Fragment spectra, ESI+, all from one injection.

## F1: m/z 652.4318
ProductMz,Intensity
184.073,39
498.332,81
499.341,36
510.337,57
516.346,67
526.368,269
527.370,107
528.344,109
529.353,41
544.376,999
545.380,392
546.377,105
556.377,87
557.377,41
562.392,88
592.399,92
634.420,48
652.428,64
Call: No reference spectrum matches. Ranked ion formulas (unconfirmed): C38H58N3O6+ (score 0.16, explains 100%). Observed at 354 s.

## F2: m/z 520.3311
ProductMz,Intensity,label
115.080,43,
116.109,39,
117.055,54,C5H9O3+
133.088,999,C6H13O3+
177.076,53,C7H13O5+
177.114,626,C8H17O4+
184.075,76,C12H10NO+
189.054,41,C11H9O3+
221.137,114,C10H21O5+
239.148,85,C10H23O6+
302.163,45,
318.140,42,C10H24NO10+
349.068,46,
441.224,42,
459.269,64,
503.260,69,
503.314,151,
504.303,98,C21H46NO12+ (loss of CH4)
Call: [M+NH4]+ of C22H46O12, probably undecaethylene glycol, OCCOCCOCCOCCOCCOCCOCCOCCOCCOCCOCCO. Observed at 186 s.
Structure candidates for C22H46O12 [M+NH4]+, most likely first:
  undecaethylene glycol, OCCOCCOCCOCCOCCOCCOCCOCCOCCOCCOCCO (85%)
  something else (15%)

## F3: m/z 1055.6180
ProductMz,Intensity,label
401.340,156,
402.342,80,
441.331,107,
454.386,155,
455.392,96,
459.343,999,C27H48NaO4+
460.347,331,
461.352,47,
463.290,42,
481.298,184,
482.300,74,
483.304,43,
534.344,85,
535.349,54,
539.301,442,
540.306,140,
541.303,51,
975.661,46,C54H96NaO11S+ (loss of SO3)
Call: Ion formula probably C54H96NaO14S2+. Observed at 322 s.

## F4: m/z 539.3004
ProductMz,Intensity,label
441.331,177,
442.335,49,
459.342,999,C27H48NaO4+ (loss of SO3)
460.346,332,
461.351,51,
537.301,125,
Call: Ion C27H48NaO7S+, likely [M+Na]+ of C27H48O7S; structure open. Observed at 319 s.

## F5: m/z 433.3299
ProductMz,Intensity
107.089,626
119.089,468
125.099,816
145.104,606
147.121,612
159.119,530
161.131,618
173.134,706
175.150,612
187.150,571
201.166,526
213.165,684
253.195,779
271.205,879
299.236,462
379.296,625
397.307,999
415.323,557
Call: Ion C27H45O4+, likely [M+H]+ of C27H44O4; structure open. Observed at 294 s.

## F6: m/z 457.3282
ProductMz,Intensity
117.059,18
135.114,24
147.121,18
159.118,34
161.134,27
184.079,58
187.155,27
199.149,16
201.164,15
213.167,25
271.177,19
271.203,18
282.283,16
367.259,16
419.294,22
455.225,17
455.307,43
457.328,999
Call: Composition C29H45O4+; not identified further. This scan alone may not settle the call. Observed at 363 s.

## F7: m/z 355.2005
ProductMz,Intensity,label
119.052,84,
134.061,32,
208.078,36,
210.091,102,C14H12NO+
238.085,137,C15H12NO2+
256.096,999,C15H14NO3+ (loss of C6H13N)
257.099,155,
281.164,39,
300.122,44,
309.162,31,
Call: Ion formula probably C21H27N2O3+. Observed at 326 s.

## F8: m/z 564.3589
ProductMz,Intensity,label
131.070,103,C6H11O3+
133.087,999,C6H13O3+
175.103,81,
177.114,287,C8H17O4+
178.105,101,
184.079,266,
220.822,65,
221.136,118,
239.153,104,
256.104,74,C8H18NO8+
257.100,66,
258.113,75,C15H16NO3+
265.167,112,C12H25O6+
267.093,64,
415.258,70,
507.212,71,
547.331,353,C24H51O13+ (loss of NH3)
564.361,80,precursor
Call: [M+NH4]+ of C24H50O13, probably dodecaethylene glycol, OCCOCCOCCOCCOCCOCCOCCOCCOCCOCCOCCOCCO. Observed at 191 s.
Structure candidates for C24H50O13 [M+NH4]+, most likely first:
  dodecaethylene glycol, OCCOCCOCCOCCOCCOCCOCCOCCOCCOCCOCCOCCO (83%)
  something else (17%)

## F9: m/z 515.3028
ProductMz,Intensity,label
107.087,93,C8H11+
145.101,137,C11H13+
147.117,148,C11H15+
159.119,236,C12H15+
161.135,206,C9H21S+
173.132,77,C13H17+
213.164,209,C16H21+
215.182,82,
227.182,111,
231.174,107,C16H23O+
251.204,99,
253.196,112,C19H25+
255.211,105,C19H27+
381.308,77,
399.325,999,
400.328,249,
417.334,199,C27H45O3+ (loss of H2O4S)
418.343,77,
Call: Composition C27H47O7S+; not identified further. Observed at 257 s.

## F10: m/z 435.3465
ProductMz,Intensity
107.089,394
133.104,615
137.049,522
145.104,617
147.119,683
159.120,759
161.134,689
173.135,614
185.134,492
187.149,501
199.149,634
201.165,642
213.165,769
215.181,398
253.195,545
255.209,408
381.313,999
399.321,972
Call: Likely Latimerol, CC(CCCC(CO)CO)C1CCC2C3C(O)CC4CC(O)CCC4(C)C3CC(O)C12C or a close isomer (C27H48O5, [M+H-H2O]+). Observed at 305 s.

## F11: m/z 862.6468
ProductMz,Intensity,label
337.252,63,C24H33O+
369.278,663,C25H37O2+
370.281,161,
387.288,999,C25H39O3+
388.292,287,
389.295,45,
405.298,97,C25H41O4+
406.306,31,
440.333,79,C32H42N+
441.300,55,C28H41O4+
445.293,95,
Call: Ion formula probably C50H88NO10+. This ion alone may not settle the call. Observed at 339 s.

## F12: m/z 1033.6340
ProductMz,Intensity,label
383.329,42,C27H43O+
401.339,261,C27H45O2+
402.343,78,
463.285,240,
464.291,79,
481.296,999,
482.299,292,
483.299,77,
Call: Ion formula probably C54H97O14S2+. Class: Steroids and steroid derivatives. Observed at 314 s.

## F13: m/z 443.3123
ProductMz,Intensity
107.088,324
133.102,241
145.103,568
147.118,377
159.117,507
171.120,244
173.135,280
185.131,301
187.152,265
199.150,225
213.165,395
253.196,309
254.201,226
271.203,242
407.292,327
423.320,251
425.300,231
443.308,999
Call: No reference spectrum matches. Ranked ion formulas (unconfirmed): C26H44NaO4+ (score 0.11, explains 76%). Precursor loses 2 H2O to 407.292. Small ions: 147.118 C11H15+, 133.102 C10H13+. Observed at 352 s.

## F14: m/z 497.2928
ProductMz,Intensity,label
107.087,319,C8H11+
133.103,374,C10H13+
145.103,598,C11H13+
147.119,491,C8H19S+
159.119,449,C12H15+
161.133,417,C12H17+
185.133,321,C14H17+
199.149,309,C15H19+
213.163,374,C16H21+
227.179,329,C17H23+
231.175,430,C16H23O+
255.208,392,
271.211,310,C16H31OS+
291.229,327,
399.322,999,
400.327,423,
417.340,770,C27H45O3+ (loss of SO3)
463.282,488,
Call: Composition C27H45O6S+; not identified further. Observed at 326 s.

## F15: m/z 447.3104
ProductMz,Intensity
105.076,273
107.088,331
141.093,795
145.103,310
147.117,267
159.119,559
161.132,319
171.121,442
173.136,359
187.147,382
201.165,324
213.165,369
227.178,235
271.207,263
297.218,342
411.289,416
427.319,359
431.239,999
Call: Composition C27H43O5+; not identified further. Observed at 320 s.

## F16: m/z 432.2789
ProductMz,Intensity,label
104.110,50,
131.071,86,C6H11O3+
133.053,90,
133.089,999,
171.110,57,
174.105,49,
177.085,62,
177.117,301,
184.074,264,
185.079,142,
186.087,65,
221.139,133,C10H21O5+
229.135,59,
255.101,117,
283.173,59,C12H27O7+
327.184,66,
371.220,57,
415.250,91,
Call: Ion formula probably C18H42NO10+. Observed at 173 s.

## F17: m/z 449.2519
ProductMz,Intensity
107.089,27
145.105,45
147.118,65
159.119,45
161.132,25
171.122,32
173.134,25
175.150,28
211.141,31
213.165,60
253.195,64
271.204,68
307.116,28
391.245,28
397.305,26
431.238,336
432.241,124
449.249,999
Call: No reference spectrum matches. No confident formula. Small ions: 173.134 C13H17+. Observed at 307 s.

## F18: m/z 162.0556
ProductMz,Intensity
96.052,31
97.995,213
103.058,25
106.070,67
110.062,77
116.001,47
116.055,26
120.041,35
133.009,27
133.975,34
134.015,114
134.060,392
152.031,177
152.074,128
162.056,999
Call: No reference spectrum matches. No confident formula. Precursor loses CO to 134.060. Small ions: 110.062 C6H8NO+. Observed at 233 s.

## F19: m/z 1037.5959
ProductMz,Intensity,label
273.221,97,C19H29O+
385.309,192,C26H41O2+
397.311,77,
399.324,188,C27H43O2+
403.318,286,C26H43O3+
415.320,311,C27H43O3+
416.323,117,
417.335,906,C27H45O3+
418.337,318,
464.281,999,
465.283,563,
466.281,268,
467.279,92,
482.291,252,
483.290,148,
497.293,117,
500.305,280,
501.305,169,
Call: Composition C52H93O16S2+; not identified further. This scan alone may not settle the call. Observed at 249 s.
Structure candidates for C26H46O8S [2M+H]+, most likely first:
  CC(CCC(CCO)OS(=O)(=O)O)C1CCC2C3C(O)CC4CC(O)CCC4(C)C3CC(O)C12C (30%)
  CC(CCC(O)CCOS(=O)(=O)O)C1CCC2C3C(O)CC4CC(O)CCC4(C)C3CC(O)C12C (in silico) (3%)
  something else (67%)

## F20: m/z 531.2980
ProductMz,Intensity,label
145.103,323,C11H13+
147.117,212,C11H15+
159.119,302,C9H19S+
173.133,213,C13H17+
211.149,336,C16H19+
251.179,213,C19H23+
253.192,535,
255.210,323,C19H27+
271.202,415,
287.200,267,C19H27O2+
395.295,358,C24H43O2S+
397.308,999,
398.313,272,
413.302,487,
415.320,786,
416.324,266,
431.316,477,C27H43O4+ (loss of H4O4S)
433.328,228,
Call: Composition C27H47O8S+; not identified further. Observed at 244 s.

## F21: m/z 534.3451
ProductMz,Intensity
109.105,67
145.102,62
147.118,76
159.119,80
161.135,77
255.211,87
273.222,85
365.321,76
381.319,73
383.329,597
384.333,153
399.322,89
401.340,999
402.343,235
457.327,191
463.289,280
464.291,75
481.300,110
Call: Ion C27H52NO7S+, likely [M+NH4]+ of C27H48O7S; structure open. Observed at 312 s.

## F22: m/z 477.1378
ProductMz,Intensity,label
131.049,49,C9H7O+
184.078,32,
197.046,999,C9H9O5+
198.047,132,
200.035,33,
286.089,31,
301.106,997,C17H17O5+
302.111,133,
Call: Ion C23H25O11+, likely [M+H]+ of C23H24O11; structure open. Observed at 193 s.

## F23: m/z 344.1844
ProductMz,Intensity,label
159.123,49,
170.058,57,
186.056,327,C11H8NO2+
187.059,58,
200.071,174,C12H10NO2+
214.089,89,C13H12NO2+
228.101,48,C14H14NO2+
256.131,64,
284.128,644,C17H18NO3+ (loss of C3H8O)
285.124,138,
298.142,999,C18H20NO3+ (loss of C2H6O)
299.147,178,
312.160,622,C19H22NO3+ (loss of CH4O)
313.162,98,
316.152,131,
317.161,65,
327.072,92,
344.184,360,precursor
Call: Ion formula probably C20H26NO4+. Observed at 343 s.

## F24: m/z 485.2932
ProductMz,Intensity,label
105.071,146,C8H9+
133.101,158,C10H13+
147.118,410,C11H15+
149.134,158,C11H17+
159.119,187,C12H15+
161.135,459,C12H17+
173.134,157,C13H17+
175.149,144,C13H19+
189.167,227,C11H25S+
203.178,255,C15H23+
213.166,290,
231.176,288,C16H23O+
243.212,216,C18H27+
257.227,173,C19H29+
351.302,999,
352.308,329,
369.313,571,
370.319,150,
Call: Ion formula probably C26H45O6S+. Observed at 284 s.
Structure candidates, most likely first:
  CCC(CCC(C)C1CCC2C3C(O)CC4CC(O)CCC4(C)C3CC(O)C12C)OS(=O)(=O)O as [M+H-H2O]+ (in silico) (8%)
  CCC1C(O)C2C3CCC(C(C)CCCOS(=O)(=O)O)C3(C)CC(O)C2C2(C)CCC(O)CC12 as [M+H-H2O]+ (4%)
  CC(C)C(CCC(C)C1CCC2C1CCC1C2C(O)CC2CC(=O)CCC21C)OS(=O)(=O)O as [M+H]+ (4%)
  something else (84%)

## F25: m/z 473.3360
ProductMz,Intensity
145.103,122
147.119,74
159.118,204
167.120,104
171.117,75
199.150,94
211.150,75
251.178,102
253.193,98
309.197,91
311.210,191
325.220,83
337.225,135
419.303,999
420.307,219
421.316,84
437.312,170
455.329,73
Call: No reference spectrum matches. No confident formula. Small ions: 167.120 C9H15N2O+, 159.118 C12H15+. Observed at 292 s.

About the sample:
Source given for the study: animalia
Instrument: maXis
Preparation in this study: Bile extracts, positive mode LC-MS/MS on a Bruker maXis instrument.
Material: bile
Method: positive mode LC-MS/MS, maXis
Data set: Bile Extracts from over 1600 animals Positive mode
